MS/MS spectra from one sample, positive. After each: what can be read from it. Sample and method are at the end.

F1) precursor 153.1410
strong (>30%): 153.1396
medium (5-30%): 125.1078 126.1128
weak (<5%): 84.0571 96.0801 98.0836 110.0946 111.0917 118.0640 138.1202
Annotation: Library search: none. No formula scored well. Fragments with one fitting formula: 125.1078 C7H13N2+. RT 408 s.

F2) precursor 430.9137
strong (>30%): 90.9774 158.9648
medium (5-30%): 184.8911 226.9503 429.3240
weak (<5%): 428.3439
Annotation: Probably not a sample metabolite as such: salt cluster ion, C6H6O12Na7+. (p = 0.84). RT 419 s.

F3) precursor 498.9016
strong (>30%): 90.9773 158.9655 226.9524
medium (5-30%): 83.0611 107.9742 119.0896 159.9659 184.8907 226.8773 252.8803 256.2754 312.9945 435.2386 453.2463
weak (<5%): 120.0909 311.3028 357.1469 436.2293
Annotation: Probably not a sample metabolite as such: salt cluster ion, C7H3O10F6Na6+. (p = 0.96). RT 420 s.

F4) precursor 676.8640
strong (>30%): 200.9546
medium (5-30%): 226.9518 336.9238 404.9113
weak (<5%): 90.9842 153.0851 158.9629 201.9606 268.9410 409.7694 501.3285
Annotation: Reads as inorganic or metal-containing ion. (p = 0.80). RT 422 s.

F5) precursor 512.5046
strong (>30%): 256.2641 [C16H34NO+] 283.2637 [C18H35O2+] 512.5060 [C32H66NO3+ precursor]
medium (5-30%): 88.0772 102.0928 184.8915 242.8480 257.2679 274.2705 284.2675
weak (<5%): 111.1199 252.8807 258.2715 262.8838 311.2871 358.2250
Annotation: Best ion formula, uncertain: C32H66NO3+. A better scan would help confirm this. (p = 0.86). RT 403 s.

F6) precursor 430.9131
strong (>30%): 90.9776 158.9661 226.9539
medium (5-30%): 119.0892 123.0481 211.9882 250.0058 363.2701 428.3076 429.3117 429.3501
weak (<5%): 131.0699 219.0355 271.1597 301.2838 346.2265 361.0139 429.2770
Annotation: Reads as inorganic or metal-containing ion. (p = 0.80). RT 413 s.

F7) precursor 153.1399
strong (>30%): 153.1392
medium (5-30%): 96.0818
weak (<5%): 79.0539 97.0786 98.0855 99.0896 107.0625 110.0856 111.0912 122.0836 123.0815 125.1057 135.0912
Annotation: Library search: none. No formula scored well. Fragments with one fitting formula: 111.0912 C6H11N2+, 79.0539 C6H7+. RT 419 s.

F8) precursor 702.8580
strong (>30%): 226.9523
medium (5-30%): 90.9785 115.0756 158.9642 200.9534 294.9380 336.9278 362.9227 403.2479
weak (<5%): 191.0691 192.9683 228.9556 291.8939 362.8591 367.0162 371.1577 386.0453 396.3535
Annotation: Probably not a sample metabolite as such: salt cluster ion, C7H14O21P2Na9+. (p = 0.82). RT 419 s.

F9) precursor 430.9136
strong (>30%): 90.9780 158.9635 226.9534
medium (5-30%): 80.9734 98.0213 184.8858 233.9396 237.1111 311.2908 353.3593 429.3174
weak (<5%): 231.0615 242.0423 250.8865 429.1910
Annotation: Probably not a sample metabolite as such: salt cluster ion, C6H6O12Na7+. (p = 0.84). RT 406 s.

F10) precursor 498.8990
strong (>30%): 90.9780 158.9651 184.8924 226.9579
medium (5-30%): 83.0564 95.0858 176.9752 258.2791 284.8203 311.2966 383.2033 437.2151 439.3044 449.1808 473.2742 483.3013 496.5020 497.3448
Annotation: Reads as inorganic or metal-containing ion. A better scan would help confirm this. (p = 0.76). RT 413 s.

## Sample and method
MS platform: maXis
Run type: blank
Method: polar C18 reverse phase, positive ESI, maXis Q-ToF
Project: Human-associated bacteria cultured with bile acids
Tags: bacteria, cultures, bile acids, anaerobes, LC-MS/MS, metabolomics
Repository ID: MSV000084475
